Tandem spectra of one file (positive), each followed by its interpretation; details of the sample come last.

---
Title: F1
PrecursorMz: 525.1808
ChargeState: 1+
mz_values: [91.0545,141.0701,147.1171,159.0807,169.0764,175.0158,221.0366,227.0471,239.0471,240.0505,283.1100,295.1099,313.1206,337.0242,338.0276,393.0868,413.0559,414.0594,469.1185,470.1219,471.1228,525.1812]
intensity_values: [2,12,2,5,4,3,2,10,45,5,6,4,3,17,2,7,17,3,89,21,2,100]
ion: [null,"C11H9+",null,"C11H11O+",null,null,null,null,null,null,null,null,null,"C11H15O8P2+",null,null,"C17H19O8P2+",null,"C21H27O8P2+",null,null,"precursor"]
Ion formula probably C25H35O8P2+. A better scan would help confirm this. Estimated probability 0.66. Elutes at 23.2 min.
Candidates for C25H34O8P2 [M+H]+, with the chance of each: 8% CC(C)(C)c1ccc(OP2(=O)OCC3(CO2)COP(=O)(Oc2ccc(C(C)(C)C)cc2)OC3)cc1 (in silico); 3% CC(C)(C)c1ccccc1OP1(=O)OCC2(CO1)COP(=O)(Oc1ccccc1C(C)(C)C)OC2 (in silico); 89% something else

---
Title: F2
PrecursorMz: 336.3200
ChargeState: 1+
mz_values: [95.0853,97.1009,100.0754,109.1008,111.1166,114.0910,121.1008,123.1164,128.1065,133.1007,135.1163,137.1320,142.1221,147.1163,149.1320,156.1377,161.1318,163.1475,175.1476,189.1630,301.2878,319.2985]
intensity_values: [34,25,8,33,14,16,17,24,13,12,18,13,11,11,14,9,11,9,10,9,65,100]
Low-mass fragments fit 135.1163 C10H15+, 133.1007 C10H13+, 123.1164 C9H15+, 121.1008 C9H13+, 111.1166 C8H15+, 109.1008 C8H13+, 97.1009 C7H13+, 95.0853 C7H11+. Elutes at 24.1 min.

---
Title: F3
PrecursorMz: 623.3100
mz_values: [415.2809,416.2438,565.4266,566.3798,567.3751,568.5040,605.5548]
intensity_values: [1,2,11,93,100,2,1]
Ion formula probably C38H43N2O6+. Elutes at 24.8 min.

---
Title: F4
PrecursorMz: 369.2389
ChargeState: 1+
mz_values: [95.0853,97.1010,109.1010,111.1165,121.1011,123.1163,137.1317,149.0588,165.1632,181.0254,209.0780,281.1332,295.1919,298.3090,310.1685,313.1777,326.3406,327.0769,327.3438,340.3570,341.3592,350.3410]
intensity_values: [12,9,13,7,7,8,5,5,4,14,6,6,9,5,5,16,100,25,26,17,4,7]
Precursor loses C4H8 to 313.1777. Low-mass fragments fit 123.1163 C9H15+, 121.1011 C9H13+, 111.1165 C8H15+, 109.1010 C8H13+, 97.1010 C7H13+, 95.0853 C7H11+. Elutes at 24.8 min.

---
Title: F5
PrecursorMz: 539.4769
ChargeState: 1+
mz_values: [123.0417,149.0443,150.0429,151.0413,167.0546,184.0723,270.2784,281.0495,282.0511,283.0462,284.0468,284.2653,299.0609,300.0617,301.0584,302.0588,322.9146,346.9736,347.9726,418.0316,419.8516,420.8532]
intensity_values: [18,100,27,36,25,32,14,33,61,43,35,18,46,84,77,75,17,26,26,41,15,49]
Not annotated. Elutes at 27.6 min.

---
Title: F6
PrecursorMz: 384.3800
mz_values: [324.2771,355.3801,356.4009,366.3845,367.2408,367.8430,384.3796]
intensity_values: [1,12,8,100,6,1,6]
Ion formula probably C24H50NO2+. A better scan would help confirm this. Much of the strong signal is not assigned to this ion. Elutes at 28.5 min.

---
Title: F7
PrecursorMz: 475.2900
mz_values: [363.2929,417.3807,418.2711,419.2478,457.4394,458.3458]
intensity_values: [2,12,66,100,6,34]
Ion formula probably C26H35N8O+. Much of the strong signal is not assigned to this ion. Elutes at 28.8 min.

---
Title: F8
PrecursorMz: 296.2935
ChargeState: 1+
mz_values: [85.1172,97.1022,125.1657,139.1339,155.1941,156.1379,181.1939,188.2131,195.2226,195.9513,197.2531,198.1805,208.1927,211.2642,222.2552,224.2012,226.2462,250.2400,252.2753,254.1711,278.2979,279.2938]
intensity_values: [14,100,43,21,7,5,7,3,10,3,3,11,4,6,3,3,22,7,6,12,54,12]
Ion formula probably C19H38NO+. Much of the strong signal is not assigned to this ion. Elutes at 29.2 min.

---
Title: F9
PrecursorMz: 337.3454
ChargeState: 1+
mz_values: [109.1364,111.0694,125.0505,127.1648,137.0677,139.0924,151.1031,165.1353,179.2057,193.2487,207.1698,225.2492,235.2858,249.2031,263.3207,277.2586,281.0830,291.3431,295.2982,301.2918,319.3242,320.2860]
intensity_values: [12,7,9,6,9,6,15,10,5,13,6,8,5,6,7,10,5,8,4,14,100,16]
The ion is C23H45O+. A better scan would help confirm this. Much of the strong signal is not assigned to this ion. Elutes at 34.1 min.

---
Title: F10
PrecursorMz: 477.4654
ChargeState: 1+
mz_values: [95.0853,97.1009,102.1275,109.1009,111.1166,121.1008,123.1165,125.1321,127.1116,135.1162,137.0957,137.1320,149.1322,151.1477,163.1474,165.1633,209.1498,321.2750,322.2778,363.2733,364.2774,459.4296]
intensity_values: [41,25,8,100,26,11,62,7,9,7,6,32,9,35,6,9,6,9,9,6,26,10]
ion: ["C7H11+","C7H13+",null,"C8H13+","C8H15+","C9H13+","C9H15+","C9H17+","C8H15O+","C10H15+","C9H13O+","C10H17+","C11H17+","C11H19+","C12H19+","C12H21+",null,null,null,null,null,null]
Ion formula probably C32H61O2+. Estimated probability 0.59. Elutes at 34.6 min.

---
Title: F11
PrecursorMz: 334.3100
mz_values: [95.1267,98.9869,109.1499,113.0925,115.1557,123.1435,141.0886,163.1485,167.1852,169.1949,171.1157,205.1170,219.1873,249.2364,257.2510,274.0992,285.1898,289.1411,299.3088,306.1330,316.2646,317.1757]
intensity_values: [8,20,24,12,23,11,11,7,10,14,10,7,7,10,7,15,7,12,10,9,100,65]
Low-mass fragments fit 169.1949 C12H25+, 163.1485 C12H19+. Elutes at 34.8 min.

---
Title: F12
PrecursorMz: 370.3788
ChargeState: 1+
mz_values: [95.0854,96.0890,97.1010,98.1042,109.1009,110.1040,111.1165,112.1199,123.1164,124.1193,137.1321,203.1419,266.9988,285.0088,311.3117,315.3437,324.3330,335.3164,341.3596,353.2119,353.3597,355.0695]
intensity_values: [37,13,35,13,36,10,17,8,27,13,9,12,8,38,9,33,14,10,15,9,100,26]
Low-mass fragments fit 137.1321 C10H17+, 123.1164 C9H15+, 111.1165 C8H15+, 109.1009 C8H13+, 97.1010 C7H13+, 95.0854 C7H11+. Elutes at 35.0 min.

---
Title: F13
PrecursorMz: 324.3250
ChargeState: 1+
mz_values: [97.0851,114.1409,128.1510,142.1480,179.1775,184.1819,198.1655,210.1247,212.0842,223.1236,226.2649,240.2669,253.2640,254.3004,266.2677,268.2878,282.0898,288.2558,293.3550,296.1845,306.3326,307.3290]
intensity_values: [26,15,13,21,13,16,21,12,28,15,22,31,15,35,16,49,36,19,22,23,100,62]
Unassigned. Elutes at 35.8 min.

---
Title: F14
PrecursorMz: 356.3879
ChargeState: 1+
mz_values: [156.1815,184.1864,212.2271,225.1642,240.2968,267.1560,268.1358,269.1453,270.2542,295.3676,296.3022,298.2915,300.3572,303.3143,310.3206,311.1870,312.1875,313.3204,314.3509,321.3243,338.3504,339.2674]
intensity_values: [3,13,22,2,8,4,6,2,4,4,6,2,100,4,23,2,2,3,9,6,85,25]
Ion formula probably C23H50NO+. Elutes at 36.2 min.

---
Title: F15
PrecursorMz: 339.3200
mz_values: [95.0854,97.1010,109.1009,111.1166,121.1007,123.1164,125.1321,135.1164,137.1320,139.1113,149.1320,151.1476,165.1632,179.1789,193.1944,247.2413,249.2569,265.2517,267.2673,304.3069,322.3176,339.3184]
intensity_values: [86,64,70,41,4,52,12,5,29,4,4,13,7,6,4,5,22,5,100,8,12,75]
Low-mass fragments fit 137.1320 C10H17+, 125.1321 C9H17+, 123.1164 C9H15+, 111.1166 C8H15+, 109.1009 C8H13+, 97.1010 C7H13+, 95.0854 C7H11+. Elutes at 40.4 min.

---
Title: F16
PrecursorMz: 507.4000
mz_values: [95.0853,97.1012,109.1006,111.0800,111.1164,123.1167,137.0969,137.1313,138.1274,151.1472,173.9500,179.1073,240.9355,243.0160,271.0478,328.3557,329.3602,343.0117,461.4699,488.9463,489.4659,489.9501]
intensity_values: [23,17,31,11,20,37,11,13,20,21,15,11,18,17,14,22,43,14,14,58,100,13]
Low-mass fragments fit 151.1472 C11H19+, 138.1274 C9H16N+, 123.1167 C9H15+, 111.1164 C8H15+, 109.1006 C8H13+, 97.1012 C7H13+, 95.0853 C7H11+. Elutes at 45.0 min.

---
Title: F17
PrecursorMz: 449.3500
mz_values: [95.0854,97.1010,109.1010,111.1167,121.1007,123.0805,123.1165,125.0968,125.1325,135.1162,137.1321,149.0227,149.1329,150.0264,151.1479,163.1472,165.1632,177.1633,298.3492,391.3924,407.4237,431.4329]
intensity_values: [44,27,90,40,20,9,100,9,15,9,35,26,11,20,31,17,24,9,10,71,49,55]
Low-mass fragments fit 165.1632 C12H21+, 163.1472 C12H19+, 151.1479 C11H19+, 149.1329 C11H17+, 137.1321 C10H17+, 135.1162 C10H15+, 125.1325 C9H17+, 125.0968 C8H13O+, 123.1165 C9H15+, 123.0805 C8H11O+, 121.1007 C9H13+, 111.1167 C8H15+, 109.1010 C8H13+, 97.1010 C7H13+, 95.0854 C7H11+. Elutes at 45.0 min.

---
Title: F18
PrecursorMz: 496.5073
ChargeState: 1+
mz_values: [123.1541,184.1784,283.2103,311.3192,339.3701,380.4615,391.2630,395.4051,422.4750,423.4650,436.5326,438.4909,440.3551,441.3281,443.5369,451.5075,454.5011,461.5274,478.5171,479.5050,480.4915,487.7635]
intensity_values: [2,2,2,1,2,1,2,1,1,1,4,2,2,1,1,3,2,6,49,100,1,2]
Ion formula probably C32H66NO2+. Likely class: Fatty Acyls. Estimated probability 0.81. Elutes at 47.2 min.

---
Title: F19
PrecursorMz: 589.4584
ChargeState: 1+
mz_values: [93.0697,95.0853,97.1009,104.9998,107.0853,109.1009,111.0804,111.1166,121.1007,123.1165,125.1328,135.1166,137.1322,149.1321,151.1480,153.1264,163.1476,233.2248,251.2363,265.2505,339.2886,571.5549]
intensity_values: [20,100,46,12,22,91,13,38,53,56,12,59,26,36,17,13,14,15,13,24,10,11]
Low-mass fragments fit 163.1476 C12H19+, 151.1480 C11H19+, 149.1321 C11H17+, 137.1322 C10H17+, 135.1166 C10H15+, 125.1328 C9H17+, 123.1165 C9H15+, 121.1007 C9H13+, 111.1166 C8H15+, 109.1009 C8H13+, 107.0853 C8H11+, 97.1009 C7H13+, 95.0853 C7H11+, 93.0697 C7H9+. Formula candidates: C40H61O3+ 0.40. Elutes at 48.7 min.

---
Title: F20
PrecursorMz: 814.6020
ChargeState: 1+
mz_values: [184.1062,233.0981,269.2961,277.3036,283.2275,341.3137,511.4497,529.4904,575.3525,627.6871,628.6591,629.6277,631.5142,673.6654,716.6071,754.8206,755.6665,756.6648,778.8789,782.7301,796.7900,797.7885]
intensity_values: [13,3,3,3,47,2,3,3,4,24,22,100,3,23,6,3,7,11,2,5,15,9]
Ion formula probably C45H84NO11+. Elutes at 50.4 min.

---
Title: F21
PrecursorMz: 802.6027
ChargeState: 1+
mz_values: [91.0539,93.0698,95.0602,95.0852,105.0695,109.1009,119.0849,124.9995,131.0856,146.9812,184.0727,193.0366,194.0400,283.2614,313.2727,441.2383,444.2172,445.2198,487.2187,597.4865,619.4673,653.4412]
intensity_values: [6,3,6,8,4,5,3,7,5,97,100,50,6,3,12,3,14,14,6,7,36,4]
Low-mass fragments fit 131.0856 C10H11+, 109.1009 C8H13+, 95.0852 C7H11+, 95.0602 C5H7N2+, 91.0539 C7H7+. Elutes at 50.7 min.

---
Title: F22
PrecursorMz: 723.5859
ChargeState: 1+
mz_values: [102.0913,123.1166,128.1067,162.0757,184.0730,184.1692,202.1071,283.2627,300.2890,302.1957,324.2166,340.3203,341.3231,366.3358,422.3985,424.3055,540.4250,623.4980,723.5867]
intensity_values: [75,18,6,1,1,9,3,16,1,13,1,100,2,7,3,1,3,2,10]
ion: ["C5H12NO+","C9H15+","C7H14NO+",null,null,"C11H22NO+",null,"C18H35O2+",null,"C15H28NO5+",null,"C21H42NO2+",null,"C23H44NO2+",null,null,null,null,"precursor"]
Ion formula probably C42H79N2O7+. Estimated probability 0.76. Elutes at 50.9 min.

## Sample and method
Species: Homo sapiens
Instrument: LTQ Orbitrap Velos
Preparation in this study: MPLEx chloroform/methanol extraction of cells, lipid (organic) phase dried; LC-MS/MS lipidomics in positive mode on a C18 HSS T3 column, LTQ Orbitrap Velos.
Material: primary lung fibroblasts
Treatment: mock infection (control)
Method: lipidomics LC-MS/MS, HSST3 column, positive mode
Time: 36 h
Dataset: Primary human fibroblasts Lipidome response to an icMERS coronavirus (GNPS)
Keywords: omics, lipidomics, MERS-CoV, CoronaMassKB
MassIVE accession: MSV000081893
